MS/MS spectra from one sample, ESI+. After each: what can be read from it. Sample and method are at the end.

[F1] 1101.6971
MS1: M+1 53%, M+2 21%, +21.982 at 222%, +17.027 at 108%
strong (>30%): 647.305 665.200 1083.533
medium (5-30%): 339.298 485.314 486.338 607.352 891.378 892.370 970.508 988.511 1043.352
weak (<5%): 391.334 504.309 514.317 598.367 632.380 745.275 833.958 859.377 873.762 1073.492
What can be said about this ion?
Tentatively Aureobasidin A, CCC(C)C1NC(=O)C2CCCN2C(=O)C(Cc2ccccc2)N(C)C(=O)C(Cc2ccccc2)NC(=O)C(C(C)C)N(C)C(=O)C(C(C)CC)OC(=O)C(C(C)(C)O)N(C)C(=O)C(CC(C)C)NC(=O)C(C(C)C)N(C)C1=O or a related isomer (C60H92N8O11, [M+H]+). A better scan would help confirm this. Eluted at 45.3 min. CE 35.
Candidates for C60H92N8O11 [M+H]+, with the chance of each: Aureobasidin A, CCC(C)C1NC(=O)C2CCCN2C(=O)C(Cc2ccccc2)N(C)C(=O)C(Cc2ccccc2)NC(=O)C(C(C)C)N(C)C(=O)C(C(C)CC)OC(=O)C(C(C)(C)O)N(C)C(=O)C(CC(C)C)NC(=O)C(C(C)C)N(C)C1=O: 52% | CCC(C)C1OC(=O)C(C(C)(C)O)N(C)C(=O)C(CC(C)C)NC(=O)C(C(C)C)N(C)C(=O)C(CC(C)C)NC(=O)C2CCCN2C(=O)C(Cc2ccccc2)N(C)C(=O)C(Cc2ccccc2)NC(=O)C(C(C)C)N(C)C1=O: 9% | CCC(C)C1NC(=O)C2CCCN2C(=O)C(Cc2ccccc2)N(C)C(=O)C(Cc2ccccc2)NC(=O)C(C(C)C)N(C)C(=O)C(C(C)CC)OC(=O)C(C(O)CC)N(C)C(=O)C(CC(C)C)NC(=O)C(C(C)C)N(C)C1=O: 4% | CCC(C)C1N=C(O)C2CCCN2C(=O)C(C(O)c2ccccc2)N(C)C(=O)C(Cc2ccccc2)N=C(O)C(C(C)C)N(C)C(=O)C(C(C)CC)OC(=O)C(C(C)C)N(C)C(=O)C(CC(C)C)N=C(O)C(C(C)C)N(C)C1=O: 4% | other: 31%
Assigned peaks: 665.200 = C29H29N8O11+

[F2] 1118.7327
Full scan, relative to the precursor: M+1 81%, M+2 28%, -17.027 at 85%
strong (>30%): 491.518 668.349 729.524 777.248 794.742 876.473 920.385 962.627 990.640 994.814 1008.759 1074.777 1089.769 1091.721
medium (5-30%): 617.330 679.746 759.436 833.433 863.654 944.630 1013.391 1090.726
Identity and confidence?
Tentative composition C60H96N9O11+. Another ion of the same compound would help confirm this. Eluted at 45.3 min. CE 35.
Assigned peaks: 491.518 = C34H67O+ | 833.433 = C45H61N4O11+ | 876.473 = C47H66N5O11+ | 1090.726 = C59H96N9O10+ loss of CO | 1091.721 = C59H95N8O11+ loss of HCN

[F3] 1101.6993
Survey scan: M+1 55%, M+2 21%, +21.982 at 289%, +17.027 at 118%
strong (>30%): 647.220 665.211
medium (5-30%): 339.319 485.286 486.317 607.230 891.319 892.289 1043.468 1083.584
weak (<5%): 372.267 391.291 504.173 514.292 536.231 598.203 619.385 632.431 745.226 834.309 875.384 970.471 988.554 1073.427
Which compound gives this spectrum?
Tentatively Aureobasidin A, CCC(C)C1NC(=O)C2CCCN2C(=O)C(Cc2ccccc2)N(C)C(=O)C(Cc2ccccc2)NC(=O)C(C(C)C)N(C)C(=O)C(C(C)CC)OC(=O)C(C(C)(C)O)N(C)C(=O)C(CC(C)C)NC(=O)C(C(C)C)N(C)C1=O or a related isomer (C60H92N8O11, [M+H]+). A better scan would help confirm this. Eluted at 45.3 min. CE 35.
Candidates for C60H92N8O11 [M+H]+, with the chance of each: Aureobasidin A, CCC(C)C1NC(=O)C2CCCN2C(=O)C(Cc2ccccc2)N(C)C(=O)C(Cc2ccccc2)NC(=O)C(C(C)C)N(C)C(=O)C(C(C)CC)OC(=O)C(C(C)(C)O)N(C)C(=O)C(CC(C)C)NC(=O)C(C(C)C)N(C)C1=O: 52% | CCC(C)C1OC(=O)C(C(C)(C)O)N(C)C(=O)C(CC(C)C)NC(=O)C(C(C)C)N(C)C(=O)C(CC(C)C)NC(=O)C2CCCN2C(=O)C(Cc2ccccc2)N(C)C(=O)C(Cc2ccccc2)NC(=O)C(C(C)C)N(C)C1=O: 9% | CCC(C)C1NC(=O)C2CCCN2C(=O)C(Cc2ccccc2)N(C)C(=O)C(Cc2ccccc2)NC(=O)C(C(C)C)N(C)C(=O)C(C(C)CC)OC(=O)C(C(O)CC)N(C)C(=O)C(CC(C)C)NC(=O)C(C(C)C)N(C)C1=O: 4% | CCC(C)C1N=C(O)C2CCCN2C(=O)C(C(O)c2ccccc2)N(C)C(=O)C(Cc2ccccc2)N=C(O)C(C(C)C)N(C)C(=O)C(C(C)CC)OC(=O)C(C(C)C)N(C)C(=O)C(CC(C)C)N=C(O)C(C(C)C)N(C)C1=O: 4% | other: 31%

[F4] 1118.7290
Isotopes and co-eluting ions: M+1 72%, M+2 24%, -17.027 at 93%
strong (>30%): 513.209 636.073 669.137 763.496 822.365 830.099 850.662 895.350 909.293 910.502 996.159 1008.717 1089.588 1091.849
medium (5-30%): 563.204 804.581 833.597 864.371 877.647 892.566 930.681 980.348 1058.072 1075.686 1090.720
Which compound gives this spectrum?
Tentative composition C60H96N9O11+. Another ion of the same compound would help confirm this. Some main peaks are unassigned, so the spectrum may be mixed. Eluted at 45.3 min. CE 35.

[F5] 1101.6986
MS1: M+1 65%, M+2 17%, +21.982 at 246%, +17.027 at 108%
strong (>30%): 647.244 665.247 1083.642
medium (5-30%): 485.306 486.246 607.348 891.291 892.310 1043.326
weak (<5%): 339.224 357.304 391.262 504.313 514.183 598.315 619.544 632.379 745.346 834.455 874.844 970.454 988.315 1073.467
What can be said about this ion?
Tentatively Aureobasidin A, CCC(C)C1NC(=O)C2CCCN2C(=O)C(Cc2ccccc2)N(C)C(=O)C(Cc2ccccc2)NC(=O)C(C(C)C)N(C)C(=O)C(C(C)CC)OC(=O)C(C(C)(C)O)N(C)C(=O)C(CC(C)C)NC(=O)C(C(C)C)N(C)C1=O or a related isomer (C60H92N8O11, [M+H]+). Eluted at 45.3 min. CE 35.
Candidates for C60H92N8O11 [M+H]+, with the chance of each: Aureobasidin A, CCC(C)C1NC(=O)C2CCCN2C(=O)C(Cc2ccccc2)N(C)C(=O)C(Cc2ccccc2)NC(=O)C(C(C)C)N(C)C(=O)C(C(C)CC)OC(=O)C(C(C)(C)O)N(C)C(=O)C(CC(C)C)NC(=O)C(C(C)C)N(C)C1=O: 56% | other: 44%
Assigned peaks: 665.247 = C33H37N4O11+

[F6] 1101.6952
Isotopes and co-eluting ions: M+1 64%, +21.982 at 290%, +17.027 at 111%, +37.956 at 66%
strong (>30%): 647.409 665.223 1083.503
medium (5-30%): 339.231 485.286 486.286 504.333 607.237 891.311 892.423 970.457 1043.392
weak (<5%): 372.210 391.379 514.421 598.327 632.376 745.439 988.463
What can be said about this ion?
Tentatively Aureobasidin A, CCC(C)C1NC(=O)C2CCCN2C(=O)C(Cc2ccccc2)N(C)C(=O)C(Cc2ccccc2)NC(=O)C(C(C)C)N(C)C(=O)C(C(C)CC)OC(=O)C(C(C)(C)O)N(C)C(=O)C(CC(C)C)NC(=O)C(C(C)C)N(C)C1=O or a related isomer (C60H92N8O11, [M+H]+). Eluted at 45.4 min. CE 35.
Candidates for C60H92N8O11 [M+H]+, with the chance of each: Aureobasidin A, CCC(C)C1NC(=O)C2CCCN2C(=O)C(Cc2ccccc2)N(C)C(=O)C(Cc2ccccc2)NC(=O)C(C(C)C)N(C)C(=O)C(C(C)CC)OC(=O)C(C(C)(C)O)N(C)C(=O)C(CC(C)C)NC(=O)C(C(C)C)N(C)C1=O: 56% | other: 44%
Assigned peaks: 665.223 = C31H33N6O11+

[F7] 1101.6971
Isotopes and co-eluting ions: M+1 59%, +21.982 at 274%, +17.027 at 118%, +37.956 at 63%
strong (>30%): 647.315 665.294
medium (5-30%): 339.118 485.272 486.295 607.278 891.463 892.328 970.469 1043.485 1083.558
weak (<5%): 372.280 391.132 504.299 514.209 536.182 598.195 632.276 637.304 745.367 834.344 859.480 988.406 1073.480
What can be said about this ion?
Tentatively Aureobasidin A, CCC(C)C1NC(=O)C2CCCN2C(=O)C(Cc2ccccc2)N(C)C(=O)C(Cc2ccccc2)NC(=O)C(C(C)C)N(C)C(=O)C(C(C)CC)OC(=O)C(C(C)(C)O)N(C)C(=O)C(CC(C)C)NC(=O)C(C(C)C)N(C)C1=O or a related isomer (C60H92N8O11, [M+H]+). Eluted at 45.4 min. CE 35.
Candidates for C60H92N8O11 [M+H]+, with the chance of each: Aureobasidin A, CCC(C)C1NC(=O)C2CCCN2C(=O)C(Cc2ccccc2)N(C)C(=O)C(Cc2ccccc2)NC(=O)C(C(C)C)N(C)C(=O)C(C(C)CC)OC(=O)C(C(C)(C)O)N(C)C(=O)C(CC(C)C)NC(=O)C(C(C)C)N(C)C1=O: 56% | other: 44%
Assigned peaks: 891.463 = C45H63N8O11+

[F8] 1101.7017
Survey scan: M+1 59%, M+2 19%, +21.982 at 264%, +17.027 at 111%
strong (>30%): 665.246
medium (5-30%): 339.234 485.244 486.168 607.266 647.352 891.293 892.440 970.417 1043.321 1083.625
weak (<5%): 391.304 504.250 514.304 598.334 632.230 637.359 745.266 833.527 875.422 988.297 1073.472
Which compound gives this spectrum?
Tentatively Aureobasidin A, CCC(C)C1NC(=O)C2CCCN2C(=O)C(Cc2ccccc2)N(C)C(=O)C(Cc2ccccc2)NC(=O)C(C(C)C)N(C)C(=O)C(C(C)CC)OC(=O)C(C(C)(C)O)N(C)C(=O)C(CC(C)C)NC(=O)C(C(C)C)N(C)C1=O or a related isomer (C60H92N8O11, [M+H]+). Eluted at 45.4 min. CE 35.
Candidates for C60H92N8O11 [M+H]+, with the chance of each: Aureobasidin A, CCC(C)C1NC(=O)C2CCCN2C(=O)C(Cc2ccccc2)N(C)C(=O)C(Cc2ccccc2)NC(=O)C(C(C)C)N(C)C(=O)C(C(C)CC)OC(=O)C(C(C)(C)O)N(C)C(=O)C(CC(C)C)NC(=O)C(C(C)C)N(C)C1=O: 57% | other: 43%
Assigned peaks: 665.246 = C33H37N4O11+

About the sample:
Organism listed for the study: Brassica oleracea var. capitata
MS platform: LTQ-FT (Thermo Fisher Scientific)
Sample metadata: cultivar: Kanroku; tissue: leaf; organism: Brassica oleracea var. capitata
Title: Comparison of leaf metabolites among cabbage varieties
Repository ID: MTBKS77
